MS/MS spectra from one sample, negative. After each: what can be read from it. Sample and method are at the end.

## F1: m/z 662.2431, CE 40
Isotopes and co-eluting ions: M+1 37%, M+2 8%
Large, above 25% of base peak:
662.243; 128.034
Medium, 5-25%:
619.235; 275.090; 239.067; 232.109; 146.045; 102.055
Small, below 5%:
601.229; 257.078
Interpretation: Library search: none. Formula: undetermined. Mass differences fit HNCO to 619.235. Retention time: 4.9 min.

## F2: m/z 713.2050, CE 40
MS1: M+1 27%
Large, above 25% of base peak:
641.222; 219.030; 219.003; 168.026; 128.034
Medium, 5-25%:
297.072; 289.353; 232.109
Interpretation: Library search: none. Ranked ion formulas (unconfirmed): C30H37N2O18- 0.30. Retention time: 5.0 min.

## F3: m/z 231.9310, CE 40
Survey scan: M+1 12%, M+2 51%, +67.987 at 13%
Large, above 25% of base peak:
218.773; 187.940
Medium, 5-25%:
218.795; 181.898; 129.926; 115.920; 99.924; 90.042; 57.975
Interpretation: Reads as inorganic or metal-containing ion. Retention time: 5.1 min.

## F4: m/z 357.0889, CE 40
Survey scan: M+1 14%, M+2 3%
Large, above 25% of base peak:
357.089 [precursor]; 96.968 [H2O4P-]; 78.958 [O3P-]
Medium, 5-25%:
217.971
Interpretation: Tentative composition C11H22N2O7PS-. Retention time: 5.1 min.

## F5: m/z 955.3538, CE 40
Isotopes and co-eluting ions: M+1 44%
Large, above 25% of base peak:
955.352 [precursor]; 477.173; 274.094 [C11H16NO7-]; 184.060 [C8H10NO4-]; 154.050 [C7H8NO3-]; 100.039 [C4H6NO2-]; 89.023 [C3H5O3-]
Medium, 5-25%:
699.463; 537.526; 459.159; 142.187; 101.023; 80.895; 71.013 [C3H3O2-]
Interpretation: Tentative composition C38H59N4O24-. This ion alone may not settle the call. Retention time: 5.1 min.

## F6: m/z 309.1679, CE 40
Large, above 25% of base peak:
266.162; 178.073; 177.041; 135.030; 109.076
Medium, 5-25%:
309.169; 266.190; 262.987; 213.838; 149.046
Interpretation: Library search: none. Formula: undetermined. Mass differences fit HNCO to 266.162. The spectrum may be mixed. Retention time: 5.1 min.

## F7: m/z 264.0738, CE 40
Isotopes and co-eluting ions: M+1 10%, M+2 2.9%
Large, above 25% of base peak:
264.074 [precursor]; 220.083 [C9H10N5O2- (loss of CO2)]; 190.073 [C8H8N5O- (loss of C2H2O3)]; 162.041 [C6H4N5O- (loss of C4H6O3)]
Medium, 5-25%:
234.063 [C9H8N5O3- (loss of CH2O)]; 192.052 [C7H6N5O2- (loss of C3H4O2)]; 108.044 [C6H6NO- (loss of C4H4N4O3)]
Small, below 5%:
119.035
Interpretation: Likely formula C10H11N5O4 ([M-H]-, ion C10H10N5O4-). Likely class: Pteridines and derivatives. Retention time: 5.2 min.

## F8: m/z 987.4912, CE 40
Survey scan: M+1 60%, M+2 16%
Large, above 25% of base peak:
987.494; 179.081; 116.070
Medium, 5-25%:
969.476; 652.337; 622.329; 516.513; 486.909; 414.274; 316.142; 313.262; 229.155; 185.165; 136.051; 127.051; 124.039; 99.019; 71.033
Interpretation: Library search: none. Formula: undetermined. Mass differences fit H2O to 969.476. Retention time: 5.2 min.

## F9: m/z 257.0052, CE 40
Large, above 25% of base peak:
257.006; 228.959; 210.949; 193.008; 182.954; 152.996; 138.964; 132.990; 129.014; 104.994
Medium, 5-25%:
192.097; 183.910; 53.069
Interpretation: Tentative composition C6H4F7O3-. A better scan would help confirm this. The spectrum may be mixed. Retention time: 5.2 min.

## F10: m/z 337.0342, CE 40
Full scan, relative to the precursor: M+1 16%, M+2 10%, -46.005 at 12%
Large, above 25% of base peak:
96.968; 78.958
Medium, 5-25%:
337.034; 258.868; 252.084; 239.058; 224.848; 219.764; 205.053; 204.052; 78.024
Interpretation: Reads as inorganic or metal-containing ion. Retention time: 5.2 min.

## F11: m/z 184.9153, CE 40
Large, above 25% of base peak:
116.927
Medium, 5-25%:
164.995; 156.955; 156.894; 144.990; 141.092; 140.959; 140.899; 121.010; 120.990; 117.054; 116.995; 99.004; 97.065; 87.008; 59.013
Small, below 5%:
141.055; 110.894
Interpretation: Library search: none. Formula: undetermined. The spectrum may be mixed. Retention time: 5.2 min.

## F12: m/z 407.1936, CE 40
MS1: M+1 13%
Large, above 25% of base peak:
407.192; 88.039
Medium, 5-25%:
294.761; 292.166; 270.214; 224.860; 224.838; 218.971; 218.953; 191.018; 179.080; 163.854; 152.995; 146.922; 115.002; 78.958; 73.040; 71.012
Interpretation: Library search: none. Formula: undetermined. Retention time: 5.2 min.

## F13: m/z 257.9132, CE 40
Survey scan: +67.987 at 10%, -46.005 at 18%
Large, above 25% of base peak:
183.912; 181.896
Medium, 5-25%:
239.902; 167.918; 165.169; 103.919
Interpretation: Reads as inorganic or metal-containing ion. Retention time: 5.2 min.

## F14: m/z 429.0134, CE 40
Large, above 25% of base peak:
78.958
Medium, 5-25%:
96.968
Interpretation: Reads as inorganic or metal-containing ion. The spectrum may be mixed. Retention time: 5.2 min.

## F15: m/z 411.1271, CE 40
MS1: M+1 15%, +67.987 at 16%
Large, above 25% of base peak:
144.029 [C5H6NO4- (*C(=O)NC(C(=O)O)C(C)O)]; 118.050 [C4H8NO3- (*NC(C(=O)O)C(C)O)]; 100.003 [C3H2NO3-]
Medium, 5-25%:
336.769; 299.059; 109.146; 78.958; 74.024 [C2H4NO2- glycinate]; 72.008 [C2H2NO2-]
Interpretation: Likely N6-Threonylcarbamoyladenosine, CC(O)C(NC(=O)Nc1ncnc2c1ncn2C1OC(CO)C(O)C1O)C(=O)O (C15H20N6O8, [M-H]-). Retention time: 5.3 min.
Structure candidates for C15H20N6O8 [M-H]-, most likely first: N6-Threonylcarbamoyladenosine, CC(O)C(NC(=O)Nc1ncnc2c1ncn2C1OC(CO)C(O)C1O)C(=O)O (0.85); something else (0.15)

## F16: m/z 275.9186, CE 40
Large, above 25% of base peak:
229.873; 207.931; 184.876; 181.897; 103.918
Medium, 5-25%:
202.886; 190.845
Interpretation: Reads as inorganic or metal-containing ion. The spectrum may be mixed. Retention time: 5.3 min.

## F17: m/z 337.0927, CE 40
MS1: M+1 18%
Large, above 25% of base peak:
163.039 [C9H7O3- coumarate]; 119.049 [C8H7O- (*C=Cc1ccc(O)cc1)]; 78.958
Medium, 5-25%:
337.095 [precursor]; 306.232; 191.056 [C7H11O6- quinate]; 173.044 [C7H9O5- (*C1CC(O)(C(=O)O)CC(O)C1O)]; 96.968
Small, below 5%:
239.056 [C11H11O6- (loss of C5H6O2)]
Interpretation: Likely O=C(C=Cc1ccc(O)cc1)OC1CC(O)(C(=O)O)CC(O)C1O (C16H18O8, [M-H]-). Likely class: Organooxygen compounds. Retention time: 5.3 min.
Structure candidates for C16H18O8 [M-H]-, most likely first: O=C(C=Cc1ccc(O)cc1)OC1CC(O)(C(=O)O)CC(O)C1O (0.83); something else (0.17)

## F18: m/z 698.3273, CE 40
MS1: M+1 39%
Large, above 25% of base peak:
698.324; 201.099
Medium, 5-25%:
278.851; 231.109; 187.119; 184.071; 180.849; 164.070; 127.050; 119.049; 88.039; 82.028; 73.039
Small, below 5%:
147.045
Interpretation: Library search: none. Formula: undetermined. Retention time: 5.3 min.

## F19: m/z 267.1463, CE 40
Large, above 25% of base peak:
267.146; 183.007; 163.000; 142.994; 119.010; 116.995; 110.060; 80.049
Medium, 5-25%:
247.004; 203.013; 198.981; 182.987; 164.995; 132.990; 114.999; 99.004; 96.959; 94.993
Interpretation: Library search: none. Ranked ion formulas (unconfirmed): C12H19N4O3- 0.09. The spectrum may be mixed. Retention time: 5.3 min.

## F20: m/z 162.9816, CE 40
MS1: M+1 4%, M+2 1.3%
Large, above 25% of base peak:
118.991 [C2F5- (loss of CO2)]
Medium, 5-25%:
142.992; 119.049; 94.993; 92.995 [C3F3- (loss of F2O2)]
Small, below 5%:
114.999
Interpretation: [M-H]- of C3HF5O2; best candidate, uncertain: PFPrA, O=C(O)C(F)(F)C(F)(F)F. Retention time: 5.3 min.
Structure candidates for C3HF5O2 [M-H]-, most likely first: PFPrA, O=C(O)C(F)(F)C(F)(F)F (0.66); something else (0.34)

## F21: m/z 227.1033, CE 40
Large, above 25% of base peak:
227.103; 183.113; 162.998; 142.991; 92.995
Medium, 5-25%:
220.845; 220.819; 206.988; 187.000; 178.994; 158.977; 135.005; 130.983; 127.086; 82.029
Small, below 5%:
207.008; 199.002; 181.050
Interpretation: Ion formula C10H15N2O4-; adduct and structure open. A better scan would help confirm this. Much of the strong signal is not assigned to this ion. The spectrum may be mixed. Retention time: 5.3 min.

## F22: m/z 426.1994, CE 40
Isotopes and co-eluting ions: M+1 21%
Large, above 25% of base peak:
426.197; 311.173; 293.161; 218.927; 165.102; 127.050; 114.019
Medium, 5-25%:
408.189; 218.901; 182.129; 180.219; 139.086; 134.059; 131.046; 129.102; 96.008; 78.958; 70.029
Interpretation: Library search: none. Formula: undetermined. Mass differences fit H2O to 408.189. Retention time: 5.3 min.

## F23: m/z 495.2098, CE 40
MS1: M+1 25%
Large, above 25% of base peak:
495.209 [precursor]; 380.184; 225.134; 221.002 [C5H5N2O8-]; 96.968; 78.958
Medium, 5-25%:
402.996; 379.202; 349.189; 267.235; 243.146 [C10H19N4O3-]; 132.029 [C4H6NO4-]; 119.049 [C8H7O-]; 115.003 [C4H3O4-]; 88.039 [C3H6NO2-]; 74.024 [C2H4NO2-]; 73.040 [C2H5N2O-]; 71.013 [C3H3O2-]
Interpretation: Likely formula C21H30N4O7 ([M+HCOO]-, ion C22H31N4O9-). This ion alone may not settle the call. Retention time: 5.3 min.

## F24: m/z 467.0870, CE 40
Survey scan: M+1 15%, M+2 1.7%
Large, above 25% of base peak:
399.099; 96.968 [H2O4P-]; 78.958 [O3P-]
Medium, 5-25%:
357.090
Interpretation: Likely formula C13H25N2O8PS ([M-H+HCOONa]-, ion C14H25N2NaO10PS-). Likely class: Carboxylic acids and derivatives. This ion alone may not settle the call. Retention time: 5.3 min.

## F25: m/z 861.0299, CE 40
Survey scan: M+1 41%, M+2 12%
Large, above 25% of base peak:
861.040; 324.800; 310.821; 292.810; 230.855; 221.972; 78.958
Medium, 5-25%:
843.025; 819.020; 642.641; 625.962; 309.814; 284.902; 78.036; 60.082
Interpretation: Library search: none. Formula: undetermined. Mass differences fit C2H2O to 819.020. Retention time: 5.3 min.

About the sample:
Sample origin: Edwardsiella tarda
Instrument: Agilent 6470A
Time: 5 h
Material: Bacterial cells
Medium: M9 minimal medium
Strain: ATCC 15947
Treatment: exogenous L-arginine
Run details: sample source: Wild-type
Dataset: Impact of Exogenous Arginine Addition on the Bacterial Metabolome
